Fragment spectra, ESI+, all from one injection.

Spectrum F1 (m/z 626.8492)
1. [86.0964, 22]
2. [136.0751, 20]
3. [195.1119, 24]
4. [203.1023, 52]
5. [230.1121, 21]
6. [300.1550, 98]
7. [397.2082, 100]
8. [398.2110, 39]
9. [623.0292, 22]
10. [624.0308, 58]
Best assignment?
By mass alone: 136.0751 C8H10NO+, 86.0964 C5H12N+. Retention time: 204 s.

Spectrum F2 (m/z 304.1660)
1. [130.0648, 21] C9H8N+
2. [132.0802, 41] C9H10N+
3. [142.0645, 14] C10H8N+
4. [144.0806, 40] C10H10N+
5. [146.0593, 45] C9H8NO+
6. [159.0920, 100] C10H11N2+
7. [170.0599, 27] C11H8NO+
8. [188.0706, 97] C11H10NO2+
9. [205.0962, 12] C11H13N2O2+ (loss of C5H9NO)
10. [287.1399, 12]
Annotation?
[M+H]+ of C16H21N3O3; a weak lead is Val-trp, CC(C)C(N)C(=O)NC(Cc1c[nH]c2ccccc12)C(=O)O or something close to it. Likely class: Carboxylic acids and derivatives. Retention time: 200 s.
Ranked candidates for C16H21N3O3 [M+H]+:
Val-trp, CC(C)C(N)C(=O)NC(Cc1c[nH]c2ccccc12)C(=O)O: 0.61
2-(2-aminopentanoylamino)-3-(1H-indol-3-yl)propanoic acid, CCCC(N)C(=O)NC(Cc1c[nH]c2ccccc12)C(=O)O: 0.07
tryptophylvaline, CC(C)C(NC(=O)C(N)Cc1c[nH]c2ccccc12)C(=O)O: 0.04
other: 0.28

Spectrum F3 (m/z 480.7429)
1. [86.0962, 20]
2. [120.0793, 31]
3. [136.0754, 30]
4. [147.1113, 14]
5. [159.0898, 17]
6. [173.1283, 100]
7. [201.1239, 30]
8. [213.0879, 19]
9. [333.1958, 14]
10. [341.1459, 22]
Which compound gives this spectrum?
By mass alone: 173.1283 C8H17N2O2+, 136.0754 C8H10NO+, 86.0962 C5H12N+. Retention time: 205 s.

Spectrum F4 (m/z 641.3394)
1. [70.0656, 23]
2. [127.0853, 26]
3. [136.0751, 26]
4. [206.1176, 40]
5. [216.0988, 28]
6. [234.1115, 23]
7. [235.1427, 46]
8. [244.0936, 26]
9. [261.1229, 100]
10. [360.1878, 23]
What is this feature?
By mass alone: 136.0751 C8H10NO+, 70.0656 C4H8N+. Retention time: 202 s.

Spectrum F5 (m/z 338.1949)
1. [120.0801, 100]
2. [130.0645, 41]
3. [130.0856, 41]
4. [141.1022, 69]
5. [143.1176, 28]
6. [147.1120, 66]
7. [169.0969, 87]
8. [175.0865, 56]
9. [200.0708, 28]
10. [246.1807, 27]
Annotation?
By mass alone: 147.1120 C6H15N2O2+, 143.1176 C7H15N2O+, 141.1022 C7H13N2O+, 130.0856 C6H12NO2+, 130.0645 C9H8N+, 120.0801 C8H10N+. Retention time: 195 s.

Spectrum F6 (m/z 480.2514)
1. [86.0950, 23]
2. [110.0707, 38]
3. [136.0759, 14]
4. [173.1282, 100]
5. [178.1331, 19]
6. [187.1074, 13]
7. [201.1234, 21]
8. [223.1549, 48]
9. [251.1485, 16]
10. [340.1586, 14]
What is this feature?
By mass alone: 173.1282 C8H17N2O2+, 136.0759 C8H10NO+, 110.0707 C5H8N3+. Retention time: 201 s.

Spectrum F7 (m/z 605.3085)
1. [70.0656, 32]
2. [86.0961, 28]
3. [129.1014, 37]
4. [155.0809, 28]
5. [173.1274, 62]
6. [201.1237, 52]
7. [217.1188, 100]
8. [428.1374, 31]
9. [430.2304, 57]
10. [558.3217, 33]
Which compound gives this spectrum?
By mass alone: 155.0809 C7H11N2O2+, 86.0961 C5H12N+, 70.0656 C4H8N+. Retention time: 208 s.

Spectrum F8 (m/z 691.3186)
1. [120.0810, 37] C8H10N+
2. [175.0869, 32] C10H11N2O+
3. [219.1342, 19] C9H19N2O4+
4. [222.0761, 23] C11H12NO4+
5. [283.1436, 38] C17H19N2O2+
6. [284.1479, 17]
7. [292.0985, 21] C6H18N3O10+
8. [309.1234, 100] C18H17N2O3+
9. [310.1265, 22]
10. [527.2512, 15] C32H35N2O5+
What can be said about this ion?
Best ion formula, uncertain: C33H47N4O12+. Retention time: 216 s.

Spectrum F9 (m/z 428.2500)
1. [72.0810, 17] C4H10N+
2. [86.0962, 11] C5H12N+
3. [116.0705, 25] C5H10NO2+
4. [129.1021, 100] C6H13N2O+
5. [130.1046, 10]
6. [157.0969, 75] C7H13N2O2+
7. [213.1227, 19] C10H17N2O3+
8. [214.1193, 62]
9. [267.1815, 8] C13H23N4O2+
10. [285.1904, 19] C13H25N4O3+
Annotation?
[M+H]+ of C19H33N5O6; a weak lead is CC(C)C(NC(=O)CN)C(=O)NCC(=O)NC(C(=O)N1CCCC1C(=O)O)C(C)C or something close to it. Likely class: Polypeptides. Retention time: 198 s.
Ranked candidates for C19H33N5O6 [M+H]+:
CC(C)C(NC(=O)CN)C(=O)NCC(=O)NC(C(=O)N1CCCC1C(=O)O)C(C)C: 0.60
other: 0.40

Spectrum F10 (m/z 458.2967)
1. [72.0801, 47] C4H10N+
2. [86.0961, 45] C5H12N+
3. [117.1009, 55]
4. [145.0612, 65] C5H9N2O3+
5. [194.0816, 38] C10H12NO3+
6. [197.1289, 26] C10H17N2O2+
7. [201.1235, 28] C9H17N2O3+
8. [211.1078, 30] C10H15N2O3+
9. [216.0943, 33]
10. [228.1337, 100] C10H18N3O3+
Annotation?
Likely formula C21H39N5O6 ([M+H]+, ion C21H40N5O6+). Retention time: 214 s.

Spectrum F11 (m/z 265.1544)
1. [72.0805, 41] C4H10N+
2. [84.0810, 3]
3. [86.0962, 3]
4. [103.0537, 11] C8H7+
5. [110.0702, 4]
6. [116.0700, 12] C5H10NO2+
7. [120.0799, 100] C8H10N+
8. [121.0840, 12]
9. [131.0473, 5]
10. [166.0862, 16] C9H12NO2+ (loss of C5H9NO)
Which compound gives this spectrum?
Likely formula C14H20N2O3 ([M+H]+, ion C14H21N2O3+). Likely class: Carboxylic acids and derivatives. Retention time: 193 s.
Ranked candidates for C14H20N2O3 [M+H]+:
Valylphenylalanine, CC(C)C(N)C(=O)NC(Cc1ccccc1)C(=O)O: 0.10
other: 0.90

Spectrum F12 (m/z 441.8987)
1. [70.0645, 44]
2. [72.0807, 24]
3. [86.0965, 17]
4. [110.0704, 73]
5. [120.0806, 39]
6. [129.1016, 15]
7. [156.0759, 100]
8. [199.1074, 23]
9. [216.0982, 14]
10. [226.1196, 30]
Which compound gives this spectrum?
By mass alone: 156.0759 C6H10N3O2+, 129.1016 C6H13N2O+, 120.0806 C8H10N+, 110.0704 C5H8N3+, 86.0965 C5H12N+, 72.0807 C4H10N+, 70.0645 C4H8N+. Retention time: 195 s.

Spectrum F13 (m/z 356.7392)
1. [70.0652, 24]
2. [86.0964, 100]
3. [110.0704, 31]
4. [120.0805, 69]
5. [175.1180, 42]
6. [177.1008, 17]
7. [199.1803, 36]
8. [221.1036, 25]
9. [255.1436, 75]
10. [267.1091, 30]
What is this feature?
By mass alone: 120.0805 C8H10N+, 110.0704 C5H8N3+, 86.0964 C5H12N+, 70.0652 C4H8N+. Retention time: 208 s.

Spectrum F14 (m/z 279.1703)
1. [86.0963, 100] C5H12N+
2. [92.0480, 16]
3. [108.0438, 41] C6H6NO+
4. [120.0805, 48] C8H10N+
5. [124.0863, 74]
6. [156.0112, 29]
7. [166.0829, 8]
8. [186.0336, 30]
9. [204.0434, 28]
10. [213.1134, 18] C14H15NO+•
Best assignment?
[M+H]+ of C15H22N2O3; a weak lead is H-Ile-Phe, CCC(C)C(N)C(=O)NC(Cc1ccccc1)C(=O)O or something close to it. Likely class: Carboxylic acids and derivatives. Retention time: 208 s.
Ranked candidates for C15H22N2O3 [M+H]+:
H-Ile-Phe, CCC(C)C(N)C(=O)NC(Cc1ccccc1)C(=O)O: 0.27
H-Leu-Phe-OH, CC(C)CC(N)C(=O)NC(Cc1ccccc1)C(=O)O: 0.07
other: 0.66

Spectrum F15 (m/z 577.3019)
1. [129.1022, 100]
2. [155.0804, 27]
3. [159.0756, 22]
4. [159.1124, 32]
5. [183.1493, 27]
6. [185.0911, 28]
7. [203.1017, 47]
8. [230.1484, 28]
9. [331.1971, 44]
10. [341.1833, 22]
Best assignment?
By mass alone: 159.1124 C7H15N2O2+, 159.0756 C6H11N2O3+, 129.1022 C6H13N2O+. Retention time: 192 s.

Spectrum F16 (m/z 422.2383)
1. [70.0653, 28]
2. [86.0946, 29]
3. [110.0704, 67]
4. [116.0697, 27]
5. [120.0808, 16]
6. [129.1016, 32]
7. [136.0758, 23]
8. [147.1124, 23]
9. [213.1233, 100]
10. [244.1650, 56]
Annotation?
By mass alone: 147.1124 C6H15N2O2+, 136.0758 C8H10NO+, 120.0808 C8H10N+, 110.0704 C5H8N3+, 70.0653 C4H8N+. Retention time: 199 s.

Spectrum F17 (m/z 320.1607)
1. [70.0650, 39] C4H8N+
2. [84.0814, 16] C5H10N+
3. [86.0964, 24] C5H12N+
4. [110.0704, 14] C5H8N3+
5. [120.0808, 69] C8H10N+
6. [159.1139, 27]
7. [171.0991, 100]
8. [173.1273, 13] C8H17N2O2+
9. [217.1328, 15] C13H17N2O+
10. [223.1052, 23]
Which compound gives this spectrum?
[M+H]+ of C16H21N3O4; a weak lead is Pro-Phe-Gly, O=C(O)CNC(=O)C(Cc1ccccc1)NC(=O)C1CCCN1 or something close to it. Retention time: 197 s.
Ranked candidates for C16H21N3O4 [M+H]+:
Pro-Phe-Gly, O=C(O)CNC(=O)C(Cc1ccccc1)NC(=O)C1CCCN1: 0.59
other: 0.41

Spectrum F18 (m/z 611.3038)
1. [136.0750, 100] C8H10NO+
2. [143.0818, 41] C6H11N2O2+
3. [171.0771, 28]
4. [173.0934, 39] C10H11N3+•
5. [212.1044, 33]
6. [223.1077, 44] C11H15N2O3+
7. [270.1455, 31] C14H22O5+•
8. [295.1665, 40] C16H19N6+
9. [299.1353, 32] C12H19N4O5+
10. [442.2304, 39]
Which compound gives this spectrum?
Likely formula C27H42N6O10 ([M+H]+, ion C27H43N6O10+). Likely class: Polypeptides. Retention time: 206 s.

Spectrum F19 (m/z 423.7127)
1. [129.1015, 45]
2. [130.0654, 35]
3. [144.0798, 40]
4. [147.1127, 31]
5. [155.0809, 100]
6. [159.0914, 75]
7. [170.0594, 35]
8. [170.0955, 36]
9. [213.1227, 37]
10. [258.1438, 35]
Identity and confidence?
By mass alone: 170.0955 C12H12N+, 159.0914 C10H11N2+, 155.0809 C7H11N2O2+, 147.1127 C6H15N2O2+, 144.0798 C10H10N+, 130.0654 C9H8N+. Retention time: 207 s.

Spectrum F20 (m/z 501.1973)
1. [86.0953, 34] C5H12N+
2. [116.0707, 26] C5H10NO2+
3. [120.0800, 80] C8H10N+
4. [121.0827, 18]
5. [136.0755, 100] C8H10NO+
6. [143.1172, 18] C7H15N2O+
7. [171.1111, 24]
8. [187.1067, 20] C8H15N2O3+
9. [223.1076, 27] C11H15N2O3+
10. [235.1072, 41] C12H15N2O3+
What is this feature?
Best ion formula, uncertain: C24H29N4O8+. Retention time: 200 s.

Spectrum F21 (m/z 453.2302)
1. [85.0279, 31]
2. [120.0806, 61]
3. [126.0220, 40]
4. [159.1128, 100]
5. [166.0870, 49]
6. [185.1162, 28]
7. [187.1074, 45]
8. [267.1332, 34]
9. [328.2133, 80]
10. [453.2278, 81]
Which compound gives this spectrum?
By mass alone: 159.1128 C7H15N2O2+, 120.0806 C8H10N+, 85.0279 C4H5O2+. Retention time: 209 s.

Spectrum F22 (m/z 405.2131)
1. [72.0806, 10] C4H10N+
2. [128.1064, 13] C7H14NO+
3. [146.0594, 20] C9H8NO+
4. [159.0919, 14] C10H11N2+
5. [173.1276, 17] C8H17N2O2+
6. [188.0704, 100] C11H10NO2+
7. [189.0725, 15]
8. [201.1231, 6] C9H17N2O3+
9. [205.0968, 29] C11H13N2O2+
10. [306.1430, 17] C15H20N3O4+ (loss of C5H9NO)
Best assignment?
Likely CC(C)C(N)C(=O)NC(C(=O)NC(Cc1c[nH]c2ccccc12)C(=O)O)C(C)O or a close isomer (C20H28N4O5, [M+H]+). Likely class: Polypeptides. Retention time: 212 s.
Ranked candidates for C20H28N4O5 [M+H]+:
CC(C)C(N)C(=O)NC(C(=O)NC(Cc1c[nH]c2ccccc12)C(=O)O)C(C)O: 0.73
other: 0.27

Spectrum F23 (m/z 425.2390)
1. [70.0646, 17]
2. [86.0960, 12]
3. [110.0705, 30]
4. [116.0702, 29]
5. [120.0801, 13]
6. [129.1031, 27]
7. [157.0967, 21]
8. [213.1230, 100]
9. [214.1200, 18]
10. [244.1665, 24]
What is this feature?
Possibly a dimer of the ion at 213.1230. By mass alone: 157.0967 C7H13N2O2+, 120.0801 C8H10N+, 116.0702 C5H10NO2+, 110.0705 C5H8N3+, 86.0960 C5H12N+, 70.0646 C4H8N+. Formula candidates: C20H33N4O6+ 0.11. Retention time: 200 s.

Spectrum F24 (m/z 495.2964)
1. [86.0965, 21] C5H12N+
2. [120.0800, 100] C8H10N+
3. [129.1015, 21] C6H13N2O+
4. [136.0756, 18] C8H10NO+
5. [219.1488, 53] C13H19N2O+
6. [233.0581, 40]
7. [247.1421, 15]
8. [249.1235, 20] C13H17N2O3+
9. [466.2674, 28] C27H36N3O4+ (loss of CH3N)
10. [495.2971, 85] C28H39N4O4+ (precursor)
What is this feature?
Best ion formula, uncertain: C28H39N4O4+. Retention time: 205 s.
Ranked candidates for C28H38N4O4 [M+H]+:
CC(C)NCC(=O)NC(Cc1ccccc1)C(=O)NC(Cc1ccccc1)C(=O)NCC(=O)C(C)C: 0.15
CC(C)CC(N)C(=O)NC(C(=O)NC(Cc1ccccc1)C(=O)NC(=O)Cc1ccccc1)C(C)C: 0.09
CC(C)NCC(=O)NC(Cc1ccccc1)C(=O)NCC(=O)NC(Cc1ccccc1)C(=O)C(C)C: 0.07
other: 0.69

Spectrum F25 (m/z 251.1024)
1. [94.0656, 9] C6H8N+ (*c1ccccc1N)
2. [99.0082, 6] C4H3O3+
3. [120.0448, 15] C7H6NO+ (*C(=O)c1ccccc1N)
4. [132.0436, 15] C8H6NO+
5. [136.0741, 7]
6. [146.0600, 100] C9H8NO+
7. [147.0637, 8]
8. [159.0109, 10]
9. [174.0551, 23] C10H8NO2+ (loss of C2H7NO2)
10. [192.0642, 7] C10H10NO3+ (*C(CC(=O)c1ccccc1N)C(=O)O)
Identity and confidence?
[M+H]+ of C12H14N2O4, probably 2-acetamido-4-(2-aminophenyl)-4-oxobutanoic acid, CC(=O)NC(CC(=O)c1ccccc1N)C(=O)O. Likely class: Organooxygen compounds. Retention time: 210 s.
Ranked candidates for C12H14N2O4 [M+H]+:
2-acetamido-4-(2-aminophenyl)-4-oxobutanoic acid, CC(=O)NC(CC(=O)c1ccccc1N)C(=O)O: 0.84
other: 0.16

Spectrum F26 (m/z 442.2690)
1. [107.0485, 11] C7H7O+
2. [205.1329, 23] C12H17N2O+
3. [206.1171, 100] C12H16NO2+
4. [207.1204, 17]
5. [220.1331, 8] C13H18NO2+
6. [276.2061, 10] C16H26N3O+
7. [277.1905, 12] C16H25N2O2+
8. [294.2171, 9] C16H28N3O2+
9. [425.2438, 8] C25H33N2O4+ (loss of NH3)
10. [442.2699, 26] C25H36N3O4+ (precursor)
What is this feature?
Likely formula C25H35N3O4 ([M+H]+, ion C25H36N3O4+). Likely class: Phenols. Retention time: 213 s.
Ranked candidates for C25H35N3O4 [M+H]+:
NCCCCN(CCCNC(=O)CCc1ccc(O)cc1)C(=O)CCc1ccc(O)cc1 (in silico): 0.11
O=C(CCc1ccc(O)cc1)NCCCCNCCCNC(=O)CCc1ccc(O)cc1 (in silico): 0.05
other: 0.84

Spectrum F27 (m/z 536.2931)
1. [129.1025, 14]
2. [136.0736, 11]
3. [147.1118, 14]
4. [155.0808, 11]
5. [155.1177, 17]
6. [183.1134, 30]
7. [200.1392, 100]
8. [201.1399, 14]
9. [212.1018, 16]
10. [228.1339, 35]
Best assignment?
By mass alone: 155.1177 C8H15N2O+, 129.1025 C6H13N2O+. Retention time: 188 s.

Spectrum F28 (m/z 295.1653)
1. [100.0760, 9] C5H10NO+
2. [107.0494, 14] C7H7O+
3. [120.0807, 52] C8H10N+
4. [129.1018, 11] C6H13N2O+
5. [136.0778, 13]
6. [146.0608, 24]
7. [188.1072, 77] C12H14NO+
8. [234.1138, 31]
9. [249.1604, 22]
10. [295.1652, 100] C15H23N2O4+ (precursor)
What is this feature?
[M+H]+ of C15H22N2O4; a weak lead is H-Tyr-Leu-OH, CC(C)CC(NC(=O)C(N)Cc1ccc(O)cc1)C(=O)O or something close to it. Likely class: Carboxylic acids and derivatives. This scan alone may not settle the call. Retention time: 190 s.

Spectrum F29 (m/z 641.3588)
1. [129.1011, 33] C6H13N2O+
2. [155.0803, 28] C7H11N2O2+
3. [157.0961, 23] C7H13N2O2+
4. [214.1174, 27] C9H16N3O3+
5. [215.1400, 17]
6. [254.1516, 20]
7. [285.1930, 24]
8. [318.1285, 26] C12H20N3O7+
9. [329.1809, 100]
10. [330.1823, 21]
Best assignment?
[M+H]+ of C28H48N8O9; a weak lead is CC(C)C(NC(=O)CN)C(=O)NCC(=O)NC(C(=O)N1CCCC1C(=O)NCC(=O)NC(C(=O)NCC(=O)O)C(C)C)C(C)C or something close to it. Likely class: Polypeptides. Retention time: 212 s.
Ranked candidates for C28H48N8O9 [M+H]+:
CC(C)C(NC(=O)CN)C(=O)NCC(=O)NC(C(=O)N1CCCC1C(=O)NCC(=O)NC(C(=O)NCC(=O)O)C(C)C)C(C)C: 0.57
other: 0.43

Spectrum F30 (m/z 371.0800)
1. [86.0967, 8]
2. [129.0649, 5] C5H9N2O2+
3. [196.0037, 6]
4. [205.0175, 86]
5. [206.0218, 8]
6. [223.0269, 100] C10H8ClN2O2+
7. [224.0309, 9]
8. [241.0377, 65] C10H10ClN2O3+
9. [242.0390, 8]
10. [259.0485, 8]
Best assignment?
Best ion formula, uncertain: C19H16ClN2O4+. This scan alone may not settle the call. Retention time: 206 s.

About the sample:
Organism or sample type: Acinonyx jubatus
Acquired on: maXis
Health: healthy
Method: C18 positive ESI maXis
Material: feces
Time: Pre-transition
Treatment: diet change to new meat diet
Data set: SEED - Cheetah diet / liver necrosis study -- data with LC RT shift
